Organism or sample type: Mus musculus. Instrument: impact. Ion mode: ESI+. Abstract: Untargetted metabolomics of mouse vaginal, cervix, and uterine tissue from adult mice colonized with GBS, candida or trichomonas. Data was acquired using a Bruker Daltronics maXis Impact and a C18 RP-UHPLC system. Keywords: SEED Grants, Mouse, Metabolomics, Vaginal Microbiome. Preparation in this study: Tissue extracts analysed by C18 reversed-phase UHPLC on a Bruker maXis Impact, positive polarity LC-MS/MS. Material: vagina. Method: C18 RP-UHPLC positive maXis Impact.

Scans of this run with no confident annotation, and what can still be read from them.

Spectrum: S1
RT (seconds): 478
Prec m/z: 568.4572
	368.3535 / 999 "C23H46NO2+"
	568.4586 / 390 "C33H62NO6+ precursor"
	369.3578 / 298
	311.2946 / 270 "C20H39O2+"
	123.1172 / 179 "C9H15+"
	102.0910 / 59 "C5H12NO+"
	370.3581 / 51
	328.3233 / 38
	184.0725 / 37
	394.3670 / 35
	81.0718 / 33
	312.2945 / 32
	124.1225 / 29
	426.3186 / 28
	566.3823 / 26
	84.0804 / 26
	226.9507 / 22
	395.3752 / 19
Interpretation: Likely formula C33H61NO6 ([M+H]+, ion C33H62NO6+). A better scan would help confirm this.
Ranked candidates for C33H61NO6 [M+H]+: CCCCCCCCCCCCCCCCCC(=O)OCCN1C(C)(C)CC(OC(=O)CCC(=O)O)CC1(C)C (in silico) 18%; other 82%

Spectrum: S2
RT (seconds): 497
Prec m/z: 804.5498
	146.9821 / 999 "C2H5NaO4P+"
	184.0741 / 842
	804.5527 / 626 "C44H80NNaO8P+ precursor"
	621.4865 / 415
	745.4776 / 350 "C41H71NaO8P+"
	625.5175 / 272
	749.5092 / 222 "C41H75NaO8P+"
	746.4811 / 182
	622.4865 / 173
	623.4987 / 171
	599.5054 / 158
	86.0968 / 140 "C5H12N+"
	747.4943 / 128 "C41H73NaO8P+"
	603.5339 / 108
	164.9929 / 73 "C2H7NaO5P+"
	626.5150 / 69
	601.5175 / 63 "C37H70NaO4+"
	750.5097 / 61
Interpretation: A weak lead: PC 36:4, C44H80NO8P, [M+Na]+.

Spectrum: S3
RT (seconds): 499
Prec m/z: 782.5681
	184.0740 / 999
	146.9822 / 178 "C2H5NaO4P+"
	782.5685 / 128 "C42H82NNaO8P+ precursor"
	780.5511 / 74
	185.0773 / 58
	721.4756 / 47
	723.4919 / 47
	597.4841 / 45
	779.5402 / 44
	599.5010 / 42 "C37H68NaO4+"
	596.4724 / 26
	720.4673 / 25
	86.0969 / 25
	577.5217 / 23
	724.4962 / 22
	575.5056 / 20
	598.4860 / 17
	125.0003 / 16
Interpretation: Composition C42H82NNaO8P+; not identified further. Class: Glycerophospholipids. A better scan would help confirm this.

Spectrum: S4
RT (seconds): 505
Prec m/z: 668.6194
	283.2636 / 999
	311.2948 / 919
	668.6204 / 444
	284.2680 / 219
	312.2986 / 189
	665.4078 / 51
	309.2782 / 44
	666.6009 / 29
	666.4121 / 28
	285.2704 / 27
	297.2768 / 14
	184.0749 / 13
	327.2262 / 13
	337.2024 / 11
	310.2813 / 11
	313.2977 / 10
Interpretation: Ranked ion formulas (unconfirmed): C41H82NO5+ (score 0.83, explains 49%). Under C41H82NO5+: peaks explained: 311.2948 C20H39O2+, 283.2636 C18H35O2+.

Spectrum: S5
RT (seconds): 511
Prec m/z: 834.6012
	184.0740 / 999
	146.9824 / 203
	832.5800 / 162
	834.5978 / 160 "C48H85NO8P+ precursor"
	651.5333 / 137 "C36H76O7P+"
	649.5173 / 136 "C36H74O7P+"
	773.5096 / 94
	776.5959 / 78 "C46H83NO6P+"
	207.9989 / 71
	775.5282 / 61 "C45H76O8P+"
	650.5243 / 61
	652.5422 / 59
	653.5453 / 52
	774.5104 / 51
	655.4913 / 50
	185.0773 / 48
	652.5983 / 41
	86.0971 / 37
Interpretation: Probably PC 40:6, C48H84NO8P, as [M+H]+.

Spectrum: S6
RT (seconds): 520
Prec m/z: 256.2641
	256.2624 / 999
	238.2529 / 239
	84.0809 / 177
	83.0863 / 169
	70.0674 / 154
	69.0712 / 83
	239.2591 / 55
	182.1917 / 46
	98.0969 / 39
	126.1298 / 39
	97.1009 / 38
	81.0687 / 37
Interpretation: Losses from the precursor: H2O to 238.2529. Ranked ion formulas (unconfirmed): C16H34NO+ (score 0.95, explains 60%). Top candidate: [M+H]+ of C16H33NO. Under C16H34NO+: fragment formulas: 238.2529 C16H32N+, 182.1917 C12H24N+, 98.0969 C6H12N+, 97.1009 C7H13+, 84.0809 C5H10N+, 83.0863 C6H11+.

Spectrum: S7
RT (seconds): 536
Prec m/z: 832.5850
	146.9823 / 999 "C2H5NaO4P+"
	184.0739 / 902
	832.5840 / 807 "C46H84NNaO8P+ precursor"
	649.5170 / 682
	773.5088 / 583 "C43H75NaO8P+"
	650.5210 / 315
	774.5129 / 257
	646.4893 / 192
	829.5543 / 190
	830.5638 / 190
	86.0970 / 174 "C5H12N+"
	771.4926 / 165
	651.5269 / 147
	775.5173 / 136 "C42H75NNaO8P+•"
	770.4832 / 136
	647.4996 / 135
	627.5355 / 133
	645.4843 / 107
Interpretation: Tentative composition C46H84NNaO8P+. Class: Glycerophospholipids.

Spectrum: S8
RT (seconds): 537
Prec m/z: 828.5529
	146.9820 / 999 "C2H5NaO4P+"
	184.0739 / 990
	645.4859 / 762
	649.5174 / 721
	828.5519 / 702 "C46H80NNaO8P+ precursor"
	773.5101 / 646 "C43H75NaO8P+"
	769.4799 / 537 "C43H71NaO8P+"
	646.4896 / 369
	770.4823 / 266
	650.5226 / 225
	771.4882 / 210
	647.4966 / 202
	86.0968 / 186 "C5H12N+"
	774.5160 / 179
	623.5062 / 153
	627.5335 / 149 "C39H72NaO4+"
	772.5047 / 86
	164.9939 / 66 "C2H7NaO5P+"
Interpretation: Tentative composition C46H80NNaO8P+.

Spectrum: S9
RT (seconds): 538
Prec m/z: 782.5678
	184.0738 / 999
	782.5683 / 125 "C42H82NNaO8P+ precursor"
	146.9816 / 110 "C2H5NaO4P+"
	723.4942 / 53 "C39H73NaO8P+"
	185.0762 / 48
	599.5016 / 43 "C37H68NaO4+"
	779.4924 / 35
	721.4739 / 33
	780.5522 / 27
	86.0979 / 26
	577.5166 / 26
	597.4834 / 25
	780.5048 / 21
	124.9997 / 18
	600.5103 / 18
	724.4940 / 17
	722.4868 / 16
	575.4981 / 12
Interpretation: Tentative composition C42H82NNaO8P+. Class: Glycerophospholipids.

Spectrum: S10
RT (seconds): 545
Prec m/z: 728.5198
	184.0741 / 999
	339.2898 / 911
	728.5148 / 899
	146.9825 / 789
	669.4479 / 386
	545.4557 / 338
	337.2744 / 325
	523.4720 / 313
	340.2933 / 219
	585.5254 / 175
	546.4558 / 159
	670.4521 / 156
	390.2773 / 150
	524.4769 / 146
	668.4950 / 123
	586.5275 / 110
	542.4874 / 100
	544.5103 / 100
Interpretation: Losses from the precursor: C3H9N to 669.4479.

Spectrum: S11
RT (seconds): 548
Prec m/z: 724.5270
	184.0731 / 999
	361.2744 / 965 "C23H37O3+"
	146.9820 / 891
	337.2751 / 755 "C21H37O3+"
	339.2894 / 653 "C21H39O3+"
	669.4490 / 465
	523.4753 / 416 "C33H63O4+"
	545.4515 / 412
	721.3549 / 339
	722.5129 / 335
	585.5237 / 327 "C39H69O3+"
	362.2748 / 213
	679.4733 / 212 "C39H68O7P+"
	164.0081 / 204
	279.2698 / 201 "C19H35O+"
	724.5267 / 197 "C41H75NO7P+ precursor"
	364.2640 / 185
	121.1018 / 181 "C9H13+"
Interpretation: Tentative composition C41H75NO7P+.

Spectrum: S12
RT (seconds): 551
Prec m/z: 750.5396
	184.0734 / 999
	146.9826 / 480
	695.4586 / 357
	571.4710 / 314
	361.2750 / 309 "C23H37O3+"
	549.4914 / 223 "C35H65O4+"
	164.0081 / 221
	387.2909 / 122 "C25H39O3+"
	611.5402 / 112 "C41H71O3+"
	748.5244 / 106
	705.4864 / 90 "C41H70O7P+"
	362.2784 / 89
	185.0780 / 84
	706.4855 / 82 "C40H69NO7P+"
	86.0963 / 69 "C5H12N+"
	572.4732 / 68
	704.4712 / 64
	609.5262 / 64 "C41H69O3+"
Interpretation: Tentative composition C43H77NO7P+. A better scan would help confirm this.

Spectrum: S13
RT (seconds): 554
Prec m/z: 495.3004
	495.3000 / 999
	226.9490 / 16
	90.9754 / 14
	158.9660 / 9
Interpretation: Composition C29H45NaO3P+; not identified further. Another ion of the same compound would help confirm this.

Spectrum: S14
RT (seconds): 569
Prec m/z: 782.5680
	184.0739 / 999
	146.9822 / 483 "C2H5NaO4P+"
	782.5673 / 288 "C42H82NNaO8P+ precursor"
	780.5519 / 215
	597.4861 / 160
	723.4947 / 149 "C39H73NaO8P+"
	721.4794 / 147
	599.5009 / 142 "C37H68NaO4+"
	577.5177 / 90 "C35H70NaO4+"
	575.5044 / 83
	598.4889 / 73
	724.4963 / 71
	86.0974 / 71 "C5H12N+"
	722.4832 / 67
	185.0771 / 48
	600.5034 / 44
	578.5212 / 39
	576.5068 / 36
Interpretation: Tentative composition C42H82NNaO8P+. Class: Glycerophospholipids.

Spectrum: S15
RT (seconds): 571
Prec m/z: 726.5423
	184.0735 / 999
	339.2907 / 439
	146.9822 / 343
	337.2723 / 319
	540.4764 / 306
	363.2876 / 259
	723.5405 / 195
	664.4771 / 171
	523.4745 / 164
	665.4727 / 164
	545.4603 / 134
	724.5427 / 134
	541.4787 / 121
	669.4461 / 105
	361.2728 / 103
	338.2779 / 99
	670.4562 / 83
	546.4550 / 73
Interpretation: Tentative composition C41H77NO7P+. A better scan would help confirm this.

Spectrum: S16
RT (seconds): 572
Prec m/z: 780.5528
	146.9821 / 999 "C2H5NaO4P+"
	184.0741 / 791
	780.5530 / 780 "C42H80NNaO8P+ precursor"
	721.4789 / 507 "C39H71NaO8P+"
	597.4854 / 463
	723.4934 / 299 "C39H73NaO8P+"
	599.5004 / 248 "C37H68NaO4+"
	722.4840 / 224
	575.5042 / 220
	598.4894 / 200
	577.5195 / 161
	86.0971 / 103 "C5H12N+"
	724.4979 / 98
	576.5087 / 94
	600.5045 / 76
	164.9932 / 65 "C2H7NaO5P+"
	578.5217 / 56
	185.0775 / 50
Interpretation: A weak lead: PC 34:2, C42H80NO8P, [M+Na]+.

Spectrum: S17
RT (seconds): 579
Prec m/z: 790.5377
	184.0737 / 999
	647.5038 / 229
	787.0428 / 146
	605.5504 / 131 "C39H73O4+"
	649.5174 / 120
	648.5067 / 105
	790.5323 / 97 "C45H77NO8P+ precursor"
	603.5394 / 89
	164.0098 / 87
	185.0763 / 86
	787.5465 / 81
	146.9818 / 64
	747.4960 / 61 "C43H72O8P+"
	788.6159 / 60
	650.5179 / 56
	606.5515 / 50
	788.5524 / 38
	120.9658 / 36
Interpretation: Tentative composition C45H77NO8P+. A better scan would help confirm this.

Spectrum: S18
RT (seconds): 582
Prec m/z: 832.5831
	832.5823 / 999 "C46H84NNaO8P+ precursor"
	649.5172 / 999
	146.9814 / 919 "C2H5NaO4P+"
	184.0730 / 877
	773.5092 / 730 "C43H75NaO8P+"
	650.5219 / 443
	647.5026 / 416
	774.5115 / 377
	830.5640 / 372
	771.4976 / 276
	207.9976 / 228
	627.5326 / 217 "C39H72NaO4+"
	651.5335 / 209
	772.4973 / 187
	648.5047 / 182
	86.0969 / 142 "C5H12N+"
	341.3074 / 126 "C21H41O3+"
	829.8857 / 107
Interpretation: Tentative composition C46H84NNaO8P+.

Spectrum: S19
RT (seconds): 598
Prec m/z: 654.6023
	283.2641 / 999 "C18H35O2+"
	654.6055 / 742 "C40H80NO5+ precursor"
	311.2961 / 599 "C20H39O2+"
	297.2795 / 492 "C19H37O2+"
	269.2487 / 328 "C17H33O2+"
	312.2993 / 183
	284.2686 / 161
	298.2824 / 94
	398.3663 / 91 "C24H48NO3+"
	226.9540 / 76
	370.3300 / 62
	270.2504 / 55
	256.2382 / 50
	634.0974 / 49
	158.9641 / 47
	317.2123 / 40
Interpretation: Tentative composition C40H80NO5+.

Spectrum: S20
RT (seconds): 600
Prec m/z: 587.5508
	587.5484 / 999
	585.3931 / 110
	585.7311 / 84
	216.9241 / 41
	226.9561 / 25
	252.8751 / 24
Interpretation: Tentative composition C36H72N2NaO2+. Another ion of the same compound would help confirm this.

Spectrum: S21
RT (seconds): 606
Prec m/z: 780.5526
	184.0734 / 999
	146.9821 / 959 "C2H5NaO4P+"
	780.5515 / 632 "C42H80NNaO8P+ precursor"
	597.4852 / 492
	721.4791 / 417 "C39H71NaO8P+"
	723.4934 / 278 "C39H73NaO8P+"
	575.5027 / 271
	722.4785 / 188 "C38H70NNaO8P+"
	599.5001 / 126
	86.0973 / 124 "C5H12N+"
	577.5222 / 120 "C37H69O4+"
	598.4919 / 119
	576.5068 / 117
	164.9929 / 102 "C2H7NaO5P+"
	724.4910 / 56 "C38H72NNaO8P+"
	600.5013 / 55
	185.0771 / 50
	389.3047 / 33
Interpretation: Tentative composition C42H80NNaO8P+. Class: Glycerophospholipids.

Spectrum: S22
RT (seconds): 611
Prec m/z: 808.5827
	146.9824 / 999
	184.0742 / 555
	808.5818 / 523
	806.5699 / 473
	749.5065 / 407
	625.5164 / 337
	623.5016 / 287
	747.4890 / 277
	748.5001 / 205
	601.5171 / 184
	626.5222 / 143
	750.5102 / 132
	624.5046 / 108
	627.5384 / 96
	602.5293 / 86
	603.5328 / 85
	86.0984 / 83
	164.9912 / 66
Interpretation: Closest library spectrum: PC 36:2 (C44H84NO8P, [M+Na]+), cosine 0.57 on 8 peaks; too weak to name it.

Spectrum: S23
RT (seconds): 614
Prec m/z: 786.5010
	184.0738 / 999
	645.4882 / 116
	786.5057 / 107 "C43H74NNaO8P+ precursor"
	164.0086 / 92 "C2H8NNaO4P+"
	646.4907 / 78
	743.4603 / 76
	146.9821 / 69 "C2H5NaO4P+"
	185.0775 / 52
	784.5807 / 50
	120.9663 / 47
	783.5632 / 43
	623.5048 / 42
	744.4655 / 40
	724.5001 / 27
	649.5217 / 25
	784.4907 / 24
	647.4886 / 20
	624.5127 / 19
Interpretation: Tentative composition C43H74NNaO8P+. A better scan would help confirm this.

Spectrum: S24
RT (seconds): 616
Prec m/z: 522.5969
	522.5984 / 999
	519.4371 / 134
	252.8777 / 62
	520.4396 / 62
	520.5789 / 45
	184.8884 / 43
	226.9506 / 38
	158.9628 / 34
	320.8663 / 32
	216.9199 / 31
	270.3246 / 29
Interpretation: Tentative composition C36H76N+.

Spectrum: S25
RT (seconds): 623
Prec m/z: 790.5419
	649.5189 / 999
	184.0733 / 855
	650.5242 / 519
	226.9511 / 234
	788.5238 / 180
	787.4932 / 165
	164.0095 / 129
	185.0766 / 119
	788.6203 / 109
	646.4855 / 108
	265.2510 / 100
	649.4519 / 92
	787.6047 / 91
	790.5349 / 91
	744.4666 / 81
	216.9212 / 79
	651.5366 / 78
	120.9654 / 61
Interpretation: Composition C45H77NO8P+; not identified further.
